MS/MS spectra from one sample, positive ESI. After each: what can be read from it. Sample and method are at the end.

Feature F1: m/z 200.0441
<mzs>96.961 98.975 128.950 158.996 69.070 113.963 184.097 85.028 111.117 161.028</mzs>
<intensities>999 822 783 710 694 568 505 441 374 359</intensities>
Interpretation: No formula scored well. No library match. Elutes at 1.3 min.

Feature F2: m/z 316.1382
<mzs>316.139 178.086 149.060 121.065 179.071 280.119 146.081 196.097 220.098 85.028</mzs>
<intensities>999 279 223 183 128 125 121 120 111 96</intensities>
<annotation>"precursor" "C10H12NO2+" "C9H9O2+" "C8H9O+" "" "" "C6H12NO3+" "" "" "C4H5O2+"</annotation>
Interpretation: Best ion formula, uncertain: C14H22NO7+. (p = 0.85). Elutes at 1.3 min.
Candidates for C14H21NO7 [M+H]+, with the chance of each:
  OCC1OC(O)C(NCCc2cc(O)ccc2O)C(O)C1O (14%)
  OCC1OC(O)C(NCCc2c(O)cccc2O)C(O)C1O (11%)
  OCC1OC(O)C(NCCc2ccc(O)cc2O)C(O)C1O (8%)
  not listed (67%)

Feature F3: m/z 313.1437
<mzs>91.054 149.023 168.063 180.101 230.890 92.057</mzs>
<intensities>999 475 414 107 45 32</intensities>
<annotation>"C7H7+" "C8H5O3+" "" "" "" ""</annotation>
Interpretation: [M+H]+ of C19H20O4; probably Benzyl butyl phthalate, CCCCOC(=O)c1ccccc1C(=O)OCc1ccccc1 or a near isomer. Class: Benzene and substituted derivatives. A better scan would help confirm this. (p = 0.87). Elutes at 1.3 min.
Candidates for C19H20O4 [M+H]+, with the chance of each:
  Benzyl butyl phthalate, CCCCOC(=O)c1ccccc1C(=O)OCc1ccccc1 (87%)
  not listed (13%)

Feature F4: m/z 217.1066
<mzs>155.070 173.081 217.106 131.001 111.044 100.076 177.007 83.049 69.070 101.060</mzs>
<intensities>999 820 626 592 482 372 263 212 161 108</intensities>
<annotation>"C8H11O3+ loss of C2H6O2" "C8H13O4+ loss of C2H4O" "precursor" "" "C6H7O2+" "" "" "C5H7O+" "C5H9+" "C5H9O2+"</annotation>
Interpretation: Best ion formula, uncertain: C10H17O5+. (p = 0.69). Elutes at 1.3 min.

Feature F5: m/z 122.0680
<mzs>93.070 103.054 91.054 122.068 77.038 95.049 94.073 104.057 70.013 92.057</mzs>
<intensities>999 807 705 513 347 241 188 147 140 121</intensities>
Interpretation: Composition C8H9O+; not identified further. What was isolated is the M+1 isotope of that ion. (p = 0.97). Elutes at 1.3 min.

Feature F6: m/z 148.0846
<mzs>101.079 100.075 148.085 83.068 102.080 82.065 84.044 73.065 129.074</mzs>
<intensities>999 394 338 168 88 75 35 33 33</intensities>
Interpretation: Small ions: 100.075 C5H10NO+, 82.065 C5H8N+. No formula scored well. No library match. Elutes at 1.3 min.

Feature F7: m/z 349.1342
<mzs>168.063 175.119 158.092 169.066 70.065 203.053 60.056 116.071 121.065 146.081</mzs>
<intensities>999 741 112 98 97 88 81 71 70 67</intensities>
<annotation>"" "C6H15N4O2+" "C6H12N3O2+" "" "C4H8N+" "" "" "C5H10NO2+" "C8H9O+" "C6H12NO3+"</annotation>
Interpretation: Best ion formula, uncertain: C12H21N4O8+. A better scan would help confirm this. (p = 0.60). Elutes at 1.3 min.

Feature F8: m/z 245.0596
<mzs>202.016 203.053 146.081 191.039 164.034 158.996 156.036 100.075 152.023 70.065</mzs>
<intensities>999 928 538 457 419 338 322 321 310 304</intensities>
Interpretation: Small ions: 146.081 C6H12NO3+, 100.075 C5H10NO+, 70.065 C4H8N+. Possible markers: 70.065 (proline immonium). No formula scored well. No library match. Elutes at 1.3 min.

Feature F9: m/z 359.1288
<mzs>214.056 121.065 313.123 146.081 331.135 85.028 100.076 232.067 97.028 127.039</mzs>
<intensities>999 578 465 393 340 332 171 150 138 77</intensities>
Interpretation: Mass differences fit CO to 331.135, CH2O2 to 313.123. Small ions: 146.081 C6H12NO3+, 127.039 C6H7O3+, 121.065 C8H9O+, 100.076 C5H10NO+, 97.028 C5H5O2+, 85.028 C4H5O2+. No formula scored well. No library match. Elutes at 1.3 min.

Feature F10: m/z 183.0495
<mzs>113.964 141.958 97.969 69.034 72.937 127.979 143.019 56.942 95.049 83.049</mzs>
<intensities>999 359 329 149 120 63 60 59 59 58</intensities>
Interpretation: No formula scored well. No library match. Elutes at 1.3 min.

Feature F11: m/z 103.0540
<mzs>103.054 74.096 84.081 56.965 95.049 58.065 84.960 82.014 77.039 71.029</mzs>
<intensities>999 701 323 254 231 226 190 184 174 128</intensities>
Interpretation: Small ions: 77.039 C6H5+. No formula scored well. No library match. Elutes at 1.3 min.

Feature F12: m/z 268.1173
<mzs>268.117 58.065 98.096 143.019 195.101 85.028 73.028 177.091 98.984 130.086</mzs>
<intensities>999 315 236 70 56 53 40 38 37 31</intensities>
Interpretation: Ranked ion formulas (unconfirmed): C13H18NO5+ 0.59. Under C13H18NO5+: fragment formulas: 195.101 C11H15O3+, 177.091 C11H13O2+, 130.086 C6H12NO2+, 98.096 C6H12N+, 85.028 C4H5O2+, 73.028 C3H5O2+, 58.065 C3H8N+. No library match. Elutes at 1.3 min.

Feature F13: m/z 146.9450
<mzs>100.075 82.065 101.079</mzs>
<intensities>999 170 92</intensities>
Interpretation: No formula scored well. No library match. Elutes at 1.4 min.

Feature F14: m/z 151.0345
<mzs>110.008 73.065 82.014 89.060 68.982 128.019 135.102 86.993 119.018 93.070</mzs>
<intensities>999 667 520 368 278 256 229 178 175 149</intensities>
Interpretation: No formula scored well. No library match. Elutes at 1.4 min.

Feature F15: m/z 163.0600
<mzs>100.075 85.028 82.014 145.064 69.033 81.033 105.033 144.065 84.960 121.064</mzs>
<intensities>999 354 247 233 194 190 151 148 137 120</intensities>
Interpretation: Composition C6H11O5+; not identified further. Elutes at 1.4 min.

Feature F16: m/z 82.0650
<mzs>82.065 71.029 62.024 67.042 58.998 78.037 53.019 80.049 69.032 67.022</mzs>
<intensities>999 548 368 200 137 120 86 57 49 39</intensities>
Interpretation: Composition C5H8N+; not identified further. A better scan would help confirm this. Elutes at 1.4 min.

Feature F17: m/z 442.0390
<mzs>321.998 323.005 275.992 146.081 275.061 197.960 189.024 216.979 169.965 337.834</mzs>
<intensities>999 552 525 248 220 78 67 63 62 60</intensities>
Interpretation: Small ions: 146.081 C6H12NO3+. Ranked ion formulas (unconfirmed): C12H16N3O13S+ 0.16. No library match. Elutes at 1.4 min.

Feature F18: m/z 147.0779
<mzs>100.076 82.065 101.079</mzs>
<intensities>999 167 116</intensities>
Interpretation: Best ion formula, uncertain: C8H12NaO+. Another ion of the same compound would help confirm this. Some main peaks are unassigned, so the spectrum may be mixed. Elutes at 1.4 min.

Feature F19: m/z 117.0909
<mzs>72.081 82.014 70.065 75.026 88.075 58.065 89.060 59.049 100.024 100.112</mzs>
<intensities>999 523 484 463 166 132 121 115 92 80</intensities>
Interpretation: Mass differences fit C2H4 to 89.060. Small ions: 89.060 C4H9O2+, 88.075 C4H10NO+, 72.081 C4H10N+, 70.065 C4H8N+, 59.049 C3H7O+, 58.065 C3H8N+. Possible markers: 70.065 (proline immonium). No formula scored well. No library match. Elutes at 1.4 min.

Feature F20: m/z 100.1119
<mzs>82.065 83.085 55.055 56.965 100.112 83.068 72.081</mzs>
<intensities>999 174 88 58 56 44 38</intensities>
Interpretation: Composition C6H14N+; not identified further. A better scan would help confirm this. Some main peaks are unassigned, so the spectrum may be mixed. Elutes at 1.4 min.

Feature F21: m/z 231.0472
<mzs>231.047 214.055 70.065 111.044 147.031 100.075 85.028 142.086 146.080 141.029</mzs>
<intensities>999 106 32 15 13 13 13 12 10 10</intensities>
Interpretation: Small ions: 141.029 C5H5N2O3+, 85.028 C4H5O2+. No formula scored well. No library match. Elutes at 1.4 min.

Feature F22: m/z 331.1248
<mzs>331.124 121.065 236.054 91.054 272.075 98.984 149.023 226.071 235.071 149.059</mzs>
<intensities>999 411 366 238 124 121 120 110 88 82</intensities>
<annotation>"precursor" "C8H9O+" "C11H10NO5+ loss of CH9N3O2" "C7H7+" "" "" "C8H5O3+" "C10H12NO5+" "C11H11N2O4+ loss of CH8N2O3" "C9H9O2+"</annotation>
Interpretation: Best ion formula, uncertain: C12H19N4O7+. Another ion of the same compound would help confirm this. (p = 0.59). Elutes at 1.4 min.

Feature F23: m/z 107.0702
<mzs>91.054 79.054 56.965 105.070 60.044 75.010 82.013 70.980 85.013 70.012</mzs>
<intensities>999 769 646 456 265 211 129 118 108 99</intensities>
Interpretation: Composition C4H11O3+; not identified further. Some main peaks are unassigned, so the spectrum may be mixed. Elutes at 1.4 min.

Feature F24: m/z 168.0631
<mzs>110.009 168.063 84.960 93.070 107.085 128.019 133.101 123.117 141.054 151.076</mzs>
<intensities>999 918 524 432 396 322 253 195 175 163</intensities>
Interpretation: Composition C6H11NNaO3+; not identified further. Another ion of the same compound would help confirm this. Some main peaks are unassigned, so the spectrum may be mixed. Elutes at 1.4 min.

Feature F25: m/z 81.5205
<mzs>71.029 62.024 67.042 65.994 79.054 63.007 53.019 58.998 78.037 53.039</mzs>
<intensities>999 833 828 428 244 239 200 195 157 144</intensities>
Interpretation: No formula scored well. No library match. Elutes at 1.4 min.

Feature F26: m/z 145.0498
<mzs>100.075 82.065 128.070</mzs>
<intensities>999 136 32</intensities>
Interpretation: Best ion formula, uncertain: C6H9O4+. A better scan would help confirm this. Some main peaks are unassigned, so the spectrum may be mixed. Elutes at 1.4 min.

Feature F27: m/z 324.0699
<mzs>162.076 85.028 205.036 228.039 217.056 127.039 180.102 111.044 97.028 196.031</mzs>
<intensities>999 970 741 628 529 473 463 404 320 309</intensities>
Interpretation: Small ions: 162.076 C6H12NO4+, 127.039 C6H7O3+, 111.044 C6H7O2+, 97.028 C5H5O2+, 85.028 C4H5O2+. Ranked ion formulas (unconfirmed): C12H15NNaO8+ 0.08. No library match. Elutes at 1.4 min.

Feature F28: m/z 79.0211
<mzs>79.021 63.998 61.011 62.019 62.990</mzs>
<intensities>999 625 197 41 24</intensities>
<annotation>"precursor" "" "C2H5S+ loss of H2O" "" ""</annotation>
Interpretation: Dimethyl sulfoxide, C[S+](C)[O-]; C2H6OS, [M+H]+. No standard was run. (p = 0.90). Elutes at 1.4 min.
Candidates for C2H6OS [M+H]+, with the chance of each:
  Dimethyl sulfoxide, C[S+](C)[O-] (90%)
  not listed (10%)

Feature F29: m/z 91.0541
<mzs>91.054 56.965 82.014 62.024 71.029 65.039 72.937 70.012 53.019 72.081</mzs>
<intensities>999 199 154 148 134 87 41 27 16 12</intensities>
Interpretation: Best ion formula, uncertain: C7H7+. This spectrum alone may not be enough to confirm it. Elutes at 1.4 min.

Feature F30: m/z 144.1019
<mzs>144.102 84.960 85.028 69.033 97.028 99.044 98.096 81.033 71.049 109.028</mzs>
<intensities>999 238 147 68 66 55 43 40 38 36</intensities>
<annotation>"precursor" "" "C4H5O2+ loss of C3H9N" "C4H5O+ loss of C3H9NO" "" "C5H7O2+ loss of C2H7N" "C6H12N+ loss of CH2O2" "C5H5O+ loss of C2H9NO" "C4H7O+ loss of C3H7NO" ""</annotation>
Interpretation: Composition C7H14NO2+; not identified further. (p = 0.95). Elutes at 1.4 min.

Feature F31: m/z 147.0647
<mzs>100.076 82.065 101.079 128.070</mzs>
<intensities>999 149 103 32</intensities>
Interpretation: Composition C6H11O4+; not identified further. Some main peaks are unassigned, so the spectrum may be mixed. Elutes at 1.4 min.

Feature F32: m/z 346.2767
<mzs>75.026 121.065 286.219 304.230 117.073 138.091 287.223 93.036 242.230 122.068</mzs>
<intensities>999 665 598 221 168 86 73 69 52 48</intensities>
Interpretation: Mass differences fit C3H6 to 304.230. Ranked ion formulas (unconfirmed): C19H40NO2S+ 0.65. Top candidate: [M+H]+ of C19H39NO2S. Under C19H40NO2S+: fragment formulas: 304.230 C16H34NO2S+, 286.219 C16H32NOS+, 138.091 C8H12NO+, 121.065 C8H9O+, 117.073 C6H13S+, 93.036 C3H9OS+, 75.026 C3H7S+. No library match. Elutes at 1.5 min.

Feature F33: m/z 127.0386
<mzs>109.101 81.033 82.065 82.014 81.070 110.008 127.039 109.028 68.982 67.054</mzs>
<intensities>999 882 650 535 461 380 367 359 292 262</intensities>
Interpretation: Best ion formula, uncertain: C6H7O3+. Some main peaks are unassigned, so the spectrum may be mixed. Elutes at 1.5 min.

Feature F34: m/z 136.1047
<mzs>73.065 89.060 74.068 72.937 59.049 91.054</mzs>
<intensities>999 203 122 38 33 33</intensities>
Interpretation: Likely 2-(2-Ethoxyethoxy)ethanol, CCOCCOCCO (C6H14O3, [M+H]+). What was isolated is the M+1 isotope of that ion. (p = 0.76). Elutes at 1.5 min.

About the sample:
Organisms in the study include: Aspergillaceae sp., Meruliaceae sp.
Acquired on: Q Exactive Plus
Extract: 50/50 methanol/water
Material: unwetted wood shavings
Data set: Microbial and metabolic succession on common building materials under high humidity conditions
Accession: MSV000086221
